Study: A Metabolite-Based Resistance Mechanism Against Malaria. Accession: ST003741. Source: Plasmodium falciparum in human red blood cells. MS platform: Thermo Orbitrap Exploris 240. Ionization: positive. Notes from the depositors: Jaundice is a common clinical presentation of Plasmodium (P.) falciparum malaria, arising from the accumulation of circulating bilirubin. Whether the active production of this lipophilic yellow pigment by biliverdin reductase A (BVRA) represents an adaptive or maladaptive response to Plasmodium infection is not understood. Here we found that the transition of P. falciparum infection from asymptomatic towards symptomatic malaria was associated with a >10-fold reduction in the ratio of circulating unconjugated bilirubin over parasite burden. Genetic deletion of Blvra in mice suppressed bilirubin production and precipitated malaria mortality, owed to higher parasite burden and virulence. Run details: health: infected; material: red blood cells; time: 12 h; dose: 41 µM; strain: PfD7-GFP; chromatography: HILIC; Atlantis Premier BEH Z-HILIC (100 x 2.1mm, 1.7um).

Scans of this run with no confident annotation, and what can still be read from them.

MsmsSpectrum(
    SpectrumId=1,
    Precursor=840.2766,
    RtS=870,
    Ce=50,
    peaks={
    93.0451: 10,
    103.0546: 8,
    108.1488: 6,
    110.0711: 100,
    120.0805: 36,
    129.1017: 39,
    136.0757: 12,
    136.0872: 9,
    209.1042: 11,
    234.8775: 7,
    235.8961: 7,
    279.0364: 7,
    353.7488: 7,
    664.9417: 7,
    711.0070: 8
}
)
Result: Low-mass fragments fit 136.0872 C7H10N3+, 136.0757 C8H10NO+, 129.1017 C6H13N2O+, 120.0805 C8H10N+, 110.0711 C5H8N3+, 93.0451 C5H5N2+. No confident formula. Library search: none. The spectrum may be mixed.

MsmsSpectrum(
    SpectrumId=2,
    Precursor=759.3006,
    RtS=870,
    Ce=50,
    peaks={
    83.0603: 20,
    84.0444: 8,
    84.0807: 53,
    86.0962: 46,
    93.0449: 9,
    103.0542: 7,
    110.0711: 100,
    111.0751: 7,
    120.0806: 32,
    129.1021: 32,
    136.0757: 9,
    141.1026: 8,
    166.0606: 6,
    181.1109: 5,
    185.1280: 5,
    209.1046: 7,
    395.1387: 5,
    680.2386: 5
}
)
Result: Low-mass fragments fit 166.0606 C7H8N3O2+, 136.0757 C8H10NO+, 129.1021 C6H13N2O+, 120.0806 C8H10N+, 110.0711 C5H8N3+, 103.0542 C8H7+, 93.0449 C5H5N2+, 86.0962 C5H12N+, 84.0807 C5H10N+, 84.0444 C4H6NO+, 83.0603 C4H7N2+. Ranked ion formulas (unconfirmed): C43H43N4O9+ (score 0.08, explains 89%). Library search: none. The spectrum may be mixed.

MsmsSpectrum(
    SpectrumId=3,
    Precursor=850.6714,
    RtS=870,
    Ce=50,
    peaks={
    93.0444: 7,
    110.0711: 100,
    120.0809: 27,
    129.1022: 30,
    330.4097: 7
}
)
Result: Low-mass fragments fit 129.1022 C6H13N2O+, 120.0809 C8H10N+, 110.0711 C5H8N3+, 93.0444 C5H5N2+. No confident formula. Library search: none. The spectrum may be mixed.

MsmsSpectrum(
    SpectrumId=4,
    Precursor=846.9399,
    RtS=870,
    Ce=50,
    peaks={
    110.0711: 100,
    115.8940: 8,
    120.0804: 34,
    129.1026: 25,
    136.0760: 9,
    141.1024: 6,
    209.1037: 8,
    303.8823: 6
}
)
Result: Low-mass fragments fit 141.1024 C7H13N2O+, 136.0760 C8H10NO+, 129.1026 C6H13N2O+, 120.0804 C8H10N+, 110.0711 C5H8N3+. No confident formula. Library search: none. The spectrum may be mixed.

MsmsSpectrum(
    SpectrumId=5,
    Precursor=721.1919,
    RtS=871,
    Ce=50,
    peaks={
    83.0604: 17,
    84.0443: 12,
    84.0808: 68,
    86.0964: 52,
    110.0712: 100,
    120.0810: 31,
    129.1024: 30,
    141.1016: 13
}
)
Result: Low-mass fragments fit 129.1024 C6H13N2O+, 120.0810 C8H10N+, 110.0712 C5H8N3+, 86.0964 C5H12N+, 84.0808 C5H10N+, 84.0443 C4H6NO+, 83.0604 C4H7N2+. No confident formula. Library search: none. The spectrum may be mixed.

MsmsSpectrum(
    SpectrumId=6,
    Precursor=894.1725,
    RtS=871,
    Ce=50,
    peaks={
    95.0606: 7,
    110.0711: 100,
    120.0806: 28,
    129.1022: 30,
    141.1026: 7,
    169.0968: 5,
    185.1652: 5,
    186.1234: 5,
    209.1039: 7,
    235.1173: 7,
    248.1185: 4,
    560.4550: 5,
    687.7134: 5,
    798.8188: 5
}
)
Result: Low-mass fragments fit 169.0968 C8H13N2O2+, 129.1022 C6H13N2O+, 120.0806 C8H10N+, 110.0711 C5H8N3+, 95.0606 C5H7N2+. No confident formula. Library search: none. The spectrum may be mixed.

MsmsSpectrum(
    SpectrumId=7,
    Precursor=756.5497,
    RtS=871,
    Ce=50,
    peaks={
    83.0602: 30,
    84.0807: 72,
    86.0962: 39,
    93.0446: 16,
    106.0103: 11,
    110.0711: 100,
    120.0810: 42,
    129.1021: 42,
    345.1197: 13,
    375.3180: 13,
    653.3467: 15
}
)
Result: Low-mass fragments fit 129.1021 C6H13N2O+, 120.0810 C8H10N+, 110.0711 C5H8N3+, 93.0446 C5H5N2+, 86.0962 C5H12N+, 84.0807 C5H10N+, 83.0602 C4H7N2+. No confident formula. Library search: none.

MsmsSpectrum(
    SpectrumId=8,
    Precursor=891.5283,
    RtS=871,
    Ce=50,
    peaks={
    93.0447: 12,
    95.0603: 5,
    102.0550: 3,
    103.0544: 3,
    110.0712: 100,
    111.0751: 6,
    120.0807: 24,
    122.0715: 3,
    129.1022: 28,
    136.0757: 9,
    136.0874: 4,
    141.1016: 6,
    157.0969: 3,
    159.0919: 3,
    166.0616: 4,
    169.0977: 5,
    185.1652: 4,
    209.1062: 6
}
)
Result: Low-mass fragments fit 136.0757 C8H10NO+, 129.1022 C6H13N2O+, 120.0807 C8H10N+, 110.0712 C5H8N3+, 95.0603 C5H7N2+, 93.0447 C5H5N2+. No confident formula. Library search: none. The spectrum may be mixed.

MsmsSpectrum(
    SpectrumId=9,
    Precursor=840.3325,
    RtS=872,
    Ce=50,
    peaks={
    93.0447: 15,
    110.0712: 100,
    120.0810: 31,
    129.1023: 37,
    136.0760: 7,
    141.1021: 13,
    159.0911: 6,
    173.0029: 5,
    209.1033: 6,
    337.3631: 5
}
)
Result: Low-mass fragments fit 159.0911 C10H11N2+, 141.1021 C7H13N2O+, 136.0760 C8H10NO+, 129.1023 C6H13N2O+, 120.0810 C8H10N+, 110.0712 C5H8N3+, 93.0447 C5H5N2+. No confident formula. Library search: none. The spectrum may be mixed.

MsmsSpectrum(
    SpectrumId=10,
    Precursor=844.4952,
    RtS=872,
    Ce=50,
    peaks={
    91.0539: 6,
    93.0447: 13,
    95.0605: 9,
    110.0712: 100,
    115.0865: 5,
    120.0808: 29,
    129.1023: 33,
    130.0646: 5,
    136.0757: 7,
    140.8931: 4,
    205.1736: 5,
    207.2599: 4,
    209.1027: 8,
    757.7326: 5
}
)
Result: Low-mass fragments fit 136.0757 C8H10NO+, 130.0646 C9H8N+, 129.1023 C6H13N2O+, 120.0808 C8H10N+, 110.0712 C5H8N3+, 95.0605 C5H7N2+, 93.0447 C5H5N2+, 91.0539 C7H7+. No confident formula. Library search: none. The spectrum may be mixed.

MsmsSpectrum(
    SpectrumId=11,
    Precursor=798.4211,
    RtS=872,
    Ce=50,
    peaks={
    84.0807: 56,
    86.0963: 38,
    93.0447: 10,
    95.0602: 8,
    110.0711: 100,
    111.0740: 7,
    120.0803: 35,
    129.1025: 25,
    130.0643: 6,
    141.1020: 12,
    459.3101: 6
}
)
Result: Low-mass fragments fit 141.1020 C7H13N2O+, 129.1025 C6H13N2O+, 120.0803 C8H10N+, 110.0711 C5H8N3+, 95.0602 C5H7N2+, 93.0447 C5H5N2+, 86.0963 C5H12N+, 84.0807 C5H10N+. No confident formula. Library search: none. The spectrum may be mixed.

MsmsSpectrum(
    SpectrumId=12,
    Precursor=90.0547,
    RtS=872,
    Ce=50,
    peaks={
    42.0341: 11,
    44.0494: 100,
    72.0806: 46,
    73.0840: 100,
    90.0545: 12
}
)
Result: Ion C3H8NO2+, likely [M+H]+ of C3H7NO2; structure open. The spectrum may be mixed.

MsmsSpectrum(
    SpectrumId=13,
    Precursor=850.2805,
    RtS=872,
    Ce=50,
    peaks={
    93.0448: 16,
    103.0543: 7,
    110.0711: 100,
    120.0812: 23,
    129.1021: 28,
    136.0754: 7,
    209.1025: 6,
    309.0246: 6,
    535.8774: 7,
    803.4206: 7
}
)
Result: Low-mass fragments fit 136.0754 C8H10NO+, 129.1021 C6H13N2O+, 110.0711 C5H8N3+, 103.0543 C8H7+, 93.0448 C5H5N2+. No confident formula. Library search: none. The spectrum may be mixed.

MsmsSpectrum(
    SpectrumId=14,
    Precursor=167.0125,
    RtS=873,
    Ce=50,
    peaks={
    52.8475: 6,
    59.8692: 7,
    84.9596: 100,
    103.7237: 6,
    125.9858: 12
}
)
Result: Reads as inorganic or metal-containing ion. A better scan would help confirm this.

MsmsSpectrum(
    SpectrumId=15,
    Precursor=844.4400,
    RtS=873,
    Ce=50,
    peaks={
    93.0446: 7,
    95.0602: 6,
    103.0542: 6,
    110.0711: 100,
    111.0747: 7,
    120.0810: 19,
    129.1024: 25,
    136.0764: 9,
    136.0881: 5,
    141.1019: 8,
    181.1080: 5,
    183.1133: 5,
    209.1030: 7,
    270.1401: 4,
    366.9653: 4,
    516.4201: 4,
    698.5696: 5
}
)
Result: Best ion formula, uncertain: C37H58N13O10+. A better scan would help confirm this. The spectrum may be mixed.
Peak formulas, by exact mass: m/z 93.0446 C5H5N2+ | m/z 95.0602 C5H7N2+ | m/z 103.0542 C8H7+ | m/z 110.0711 C5H8N3+ | m/z 120.0810 C8H10N+ | m/z 129.1024 C6H13N2O+ | m/z 136.0764 C8H10NO+ | m/z 141.1019 C7H13N2O+ | m/z 181.1080 C8H13N4O+ | m/z 183.1133 C9H15N2O2+ | m/z 209.1030 C9H13N4O2+ | m/z 516.4201 C21H50N13O2+

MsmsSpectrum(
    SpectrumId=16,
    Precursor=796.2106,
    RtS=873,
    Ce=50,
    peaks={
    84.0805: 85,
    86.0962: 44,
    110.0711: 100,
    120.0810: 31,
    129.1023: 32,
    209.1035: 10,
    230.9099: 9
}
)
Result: Low-mass fragments fit 129.1023 C6H13N2O+, 120.0810 C8H10N+, 110.0711 C5H8N3+, 86.0962 C5H12N+, 84.0805 C5H10N+. No confident formula. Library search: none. The spectrum may be mixed.

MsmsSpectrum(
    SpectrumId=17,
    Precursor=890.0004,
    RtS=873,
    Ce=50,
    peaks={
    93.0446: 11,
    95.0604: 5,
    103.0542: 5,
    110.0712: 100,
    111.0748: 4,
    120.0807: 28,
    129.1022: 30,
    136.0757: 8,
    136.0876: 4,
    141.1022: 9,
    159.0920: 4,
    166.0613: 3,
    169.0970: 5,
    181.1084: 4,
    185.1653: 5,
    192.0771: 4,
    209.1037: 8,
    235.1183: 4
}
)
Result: Low-mass fragments fit 169.0970 C8H13N2O2+, 141.1022 C7H13N2O+, 136.0757 C8H10NO+, 129.1022 C6H13N2O+, 120.0807 C8H10N+, 110.0712 C5H8N3+, 95.0604 C5H7N2+, 93.0446 C5H5N2+. No confident formula. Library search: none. The spectrum may be mixed.

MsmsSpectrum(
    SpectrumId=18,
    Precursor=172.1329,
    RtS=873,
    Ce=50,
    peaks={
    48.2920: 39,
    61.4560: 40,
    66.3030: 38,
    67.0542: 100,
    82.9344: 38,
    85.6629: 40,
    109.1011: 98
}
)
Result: Ion formula C9H18NO2+; adduct and structure open.
Peak formulas, by exact mass: m/z 67.0542 C5H7+ | m/z 109.1011 C8H13+ (loss of CH5NO2)

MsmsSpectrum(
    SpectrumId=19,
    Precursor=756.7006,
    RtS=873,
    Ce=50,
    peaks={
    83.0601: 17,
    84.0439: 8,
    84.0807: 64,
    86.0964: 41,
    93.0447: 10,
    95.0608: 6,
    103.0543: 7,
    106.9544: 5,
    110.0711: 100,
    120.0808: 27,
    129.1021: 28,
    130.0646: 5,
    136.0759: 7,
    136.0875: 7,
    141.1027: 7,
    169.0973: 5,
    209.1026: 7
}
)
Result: Low-mass fragments fit 169.0973 C8H13N2O2+, 136.0759 C8H10NO+, 130.0646 C9H8N+, 129.1021 C6H13N2O+, 120.0808 C8H10N+, 110.0711 C5H8N3+, 103.0543 C8H7+, 93.0447 C5H5N2+, 86.0964 C5H12N+, 84.0807 C5H10N+, 84.0439 C4H6NO+, 83.0601 C4H7N2+. No confident formula. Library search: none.

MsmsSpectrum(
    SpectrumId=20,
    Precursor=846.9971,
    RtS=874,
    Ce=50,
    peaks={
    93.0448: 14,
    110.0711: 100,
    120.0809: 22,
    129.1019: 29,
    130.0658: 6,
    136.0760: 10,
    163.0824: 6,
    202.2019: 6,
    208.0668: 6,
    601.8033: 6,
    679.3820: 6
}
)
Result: Low-mass fragments fit 136.0760 C8H10NO+, 129.1019 C6H13N2O+, 120.0809 C8H10N+, 110.0711 C5H8N3+, 93.0448 C5H5N2+. No confident formula. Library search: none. The spectrum may be mixed.

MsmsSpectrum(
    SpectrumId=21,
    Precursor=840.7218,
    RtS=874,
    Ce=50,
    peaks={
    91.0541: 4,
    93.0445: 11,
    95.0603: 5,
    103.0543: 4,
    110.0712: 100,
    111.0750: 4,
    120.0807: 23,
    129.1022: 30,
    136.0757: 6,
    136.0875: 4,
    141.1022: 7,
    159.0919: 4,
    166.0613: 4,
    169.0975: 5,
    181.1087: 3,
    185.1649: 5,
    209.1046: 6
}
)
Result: Low-mass fragments fit 141.1022 C7H13N2O+, 136.0757 C8H10NO+, 129.1022 C6H13N2O+, 120.0807 C8H10N+, 110.0712 C5H8N3+, 93.0445 C5H5N2+. No confident formula. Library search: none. The spectrum may be mixed.

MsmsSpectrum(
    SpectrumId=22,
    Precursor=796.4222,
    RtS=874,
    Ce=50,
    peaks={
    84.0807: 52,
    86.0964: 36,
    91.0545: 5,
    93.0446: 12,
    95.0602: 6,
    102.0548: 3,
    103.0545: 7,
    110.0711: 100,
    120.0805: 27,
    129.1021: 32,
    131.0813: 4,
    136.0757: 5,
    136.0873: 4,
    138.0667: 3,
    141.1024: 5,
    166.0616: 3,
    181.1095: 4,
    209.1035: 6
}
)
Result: Low-mass fragments fit 141.1024 C7H13N2O+, 136.0757 C8H10NO+, 129.1021 C6H13N2O+, 120.0805 C8H10N+, 110.0711 C5H8N3+, 103.0545 C8H7+, 95.0602 C5H7N2+, 93.0446 C5H5N2+, 91.0545 C7H7+, 86.0964 C5H12N+, 84.0807 C5H10N+. No confident formula. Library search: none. The spectrum may be mixed.

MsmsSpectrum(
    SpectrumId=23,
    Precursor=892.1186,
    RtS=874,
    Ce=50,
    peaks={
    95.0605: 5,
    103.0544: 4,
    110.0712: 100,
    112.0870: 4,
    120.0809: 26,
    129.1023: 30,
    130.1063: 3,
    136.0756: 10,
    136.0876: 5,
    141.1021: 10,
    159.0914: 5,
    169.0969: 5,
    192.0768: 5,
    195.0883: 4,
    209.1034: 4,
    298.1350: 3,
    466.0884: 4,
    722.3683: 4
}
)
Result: Low-mass fragments fit 159.0914 C10H11N2+, 141.1021 C7H13N2O+, 136.0756 C8H10NO+, 129.1023 C6H13N2O+, 120.0809 C8H10N+, 110.0712 C5H8N3+, 95.0605 C5H7N2+. No confident formula. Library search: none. The spectrum may be mixed.

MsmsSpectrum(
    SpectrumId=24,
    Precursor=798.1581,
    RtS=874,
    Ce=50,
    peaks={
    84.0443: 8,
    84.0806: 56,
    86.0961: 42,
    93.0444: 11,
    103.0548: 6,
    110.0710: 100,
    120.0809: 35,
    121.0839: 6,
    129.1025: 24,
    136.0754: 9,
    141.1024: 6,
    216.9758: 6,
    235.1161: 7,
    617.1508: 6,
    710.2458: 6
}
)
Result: Low-mass fragments fit 141.1024 C7H13N2O+, 136.0754 C8H10NO+, 129.1025 C6H13N2O+, 120.0809 C8H10N+, 110.0710 C5H8N3+, 93.0444 C5H5N2+, 86.0961 C5H12N+, 84.0806 C5H10N+, 84.0443 C4H6NO+. No confident formula. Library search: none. The spectrum may be mixed.

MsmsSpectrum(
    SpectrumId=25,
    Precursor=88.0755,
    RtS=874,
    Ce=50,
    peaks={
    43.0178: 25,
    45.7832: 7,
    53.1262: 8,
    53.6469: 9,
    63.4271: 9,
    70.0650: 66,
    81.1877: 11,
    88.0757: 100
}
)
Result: Ion C4H10NO+, likely [M+H]+ of C4H9NO; structure open. The spectrum may be mixed.
Peak formulas, by exact mass: m/z 43.0178 C2H3O+ (loss of C2H7N) | m/z 70.0650 C4H8N+ (loss of H2O) | m/z 88.0757 precursor
Chance of each structure for C4H9NO [M+H]+: Dimethylacetamide, CC(=O)N(C)C, p=24% | 3-aminobutan-2-one, CC(=O)C(C)N, p=7% | pyrrolidin-3-ol, OC1CCNC1, p=4% | 2-(1-Aziridinyl)ethanol, OCCN1CC1, p=3% | something else, p=62%
